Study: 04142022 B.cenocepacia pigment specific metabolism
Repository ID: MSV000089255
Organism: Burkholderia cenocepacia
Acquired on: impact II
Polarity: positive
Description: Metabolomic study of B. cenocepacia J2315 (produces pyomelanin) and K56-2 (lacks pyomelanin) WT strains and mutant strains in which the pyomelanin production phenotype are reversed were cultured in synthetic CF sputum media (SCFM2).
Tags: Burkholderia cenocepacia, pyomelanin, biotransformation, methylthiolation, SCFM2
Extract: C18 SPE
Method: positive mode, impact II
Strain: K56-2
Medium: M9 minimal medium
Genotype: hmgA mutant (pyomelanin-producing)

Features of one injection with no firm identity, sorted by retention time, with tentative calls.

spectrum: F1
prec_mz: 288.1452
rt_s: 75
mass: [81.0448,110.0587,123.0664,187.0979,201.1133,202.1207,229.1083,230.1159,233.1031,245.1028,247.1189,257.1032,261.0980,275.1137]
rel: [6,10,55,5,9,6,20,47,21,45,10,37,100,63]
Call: Mass differences fit CH5N to 257.1032. By mass alone: 123.0664 C5H7N4+, 81.0448 C4H5N2+.

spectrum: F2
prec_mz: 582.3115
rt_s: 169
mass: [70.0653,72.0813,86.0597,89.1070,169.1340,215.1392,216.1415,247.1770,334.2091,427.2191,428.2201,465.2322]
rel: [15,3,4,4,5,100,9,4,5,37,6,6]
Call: By mass alone: 169.1340 C9H17N2O+, 70.0653 C4H8N+.

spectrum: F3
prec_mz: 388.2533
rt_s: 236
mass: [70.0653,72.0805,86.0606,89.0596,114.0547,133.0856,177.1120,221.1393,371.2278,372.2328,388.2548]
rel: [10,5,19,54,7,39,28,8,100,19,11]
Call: Likely Octaethylene glycol, OCCOCCOCCOCCOCCOCCOCCOCCO (C16H34O9, [M+NH4]+). Likely class: Organooxygen compounds. Confidence 0.90.
Chance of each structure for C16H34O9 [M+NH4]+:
Octaethylene glycol, OCCOCCOCCOCCOCCOCCOCCOCCO, p=0.90
none of these, p=0.10
Assigned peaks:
m/z 388.2548 C16H38NO9+ (precursor)
m/z 371.2278 C16H35O9+
m/z 177.1120 C8H17O4+ (piece *CCOCCOCCOCCO)
m/z 133.0856 C6H13O3+ (piece *CCOCCOCCO)
m/z 89.0596 C4H9O2+ (piece *CCOCCO)

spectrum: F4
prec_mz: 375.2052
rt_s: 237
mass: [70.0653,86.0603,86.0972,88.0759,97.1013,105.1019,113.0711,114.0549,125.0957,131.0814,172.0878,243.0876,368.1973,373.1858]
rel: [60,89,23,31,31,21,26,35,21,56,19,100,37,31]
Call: By mass alone: 131.0814 C5H11N2O2+, 114.0549 C5H8NO2+, 113.0711 C5H9N2O+, 105.1019 C4H13N2O+, 97.1013 C7H13+, 88.0759 C4H10NO+, 86.0603 C4H8NO+, 70.0653 C4H8N+. Possible markers: 70.0653 (proline immonium).

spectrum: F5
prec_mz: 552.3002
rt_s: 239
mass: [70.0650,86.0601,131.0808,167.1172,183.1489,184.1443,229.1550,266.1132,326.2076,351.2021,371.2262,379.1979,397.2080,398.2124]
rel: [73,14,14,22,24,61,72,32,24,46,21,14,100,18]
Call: By mass alone: 131.0808 C5H11N2O2+, 86.0601 C4H8NO+, 70.0650 C4H8N+. Possible markers: 70.0650 (proline immonium).

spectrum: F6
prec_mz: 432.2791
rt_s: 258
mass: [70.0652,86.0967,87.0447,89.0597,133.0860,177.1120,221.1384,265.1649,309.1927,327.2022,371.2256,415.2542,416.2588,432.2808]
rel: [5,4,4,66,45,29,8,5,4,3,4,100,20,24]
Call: Likely Nonaethylene glycol, OCCOCCOCCOCCOCCOCCOCCOCCOCCO (C18H38O10, [M+NH4]+). Likely class: Organooxygen compounds. Confidence 0.87.
Chance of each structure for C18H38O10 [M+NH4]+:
Nonaethylene glycol, OCCOCCOCCOCCOCCOCCOCCOCCOCCO, p=0.87
none of these, p=0.13
Assigned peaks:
m/z 432.2808 C18H42NO10+ (precursor)
m/z 415.2542 C18H39O10+
m/z 221.1384 C10H21O5+ (piece *CCOCCOCCOCCOCCO)
m/z 177.1120 C8H17O4+ (piece *CCOCCOCCOCCO)
m/z 133.0860 C6H13O3+ (piece *CCOCCOCCO)
m/z 89.0597 C4H9O2+ (piece *CCOCCO)

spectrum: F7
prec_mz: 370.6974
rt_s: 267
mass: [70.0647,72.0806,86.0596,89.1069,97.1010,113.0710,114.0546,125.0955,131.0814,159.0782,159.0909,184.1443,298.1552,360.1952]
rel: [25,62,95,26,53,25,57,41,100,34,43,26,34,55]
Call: By mass alone: 159.0909 C10H11N2+, 131.0814 C5H11N2O2+, 114.0546 C5H8NO2+, 113.0710 C5H9N2O+, 97.1010 C7H13+, 89.1069 C4H13N2+, 86.0596 C4H8NO+, 72.0806 C4H10N+, 70.0647 C4H8N+. Possible markers: 159.0909 (tryptophan immonium), 70.0647 (proline immonium).

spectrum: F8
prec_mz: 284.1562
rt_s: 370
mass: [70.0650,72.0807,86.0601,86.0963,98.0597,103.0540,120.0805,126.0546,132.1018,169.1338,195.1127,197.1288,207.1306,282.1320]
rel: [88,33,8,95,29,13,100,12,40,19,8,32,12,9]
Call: By mass alone: 169.1338 C9H17N2O+, 132.1018 C6H14NO2+, 86.0963 C5H12N+, 86.0601 C4H8NO+, 72.0807 C4H10N+, 70.0650 C4H8N+. Possible markers: 86.0963 (leucine or isoleucine immonium), 70.0650 (proline immonium).
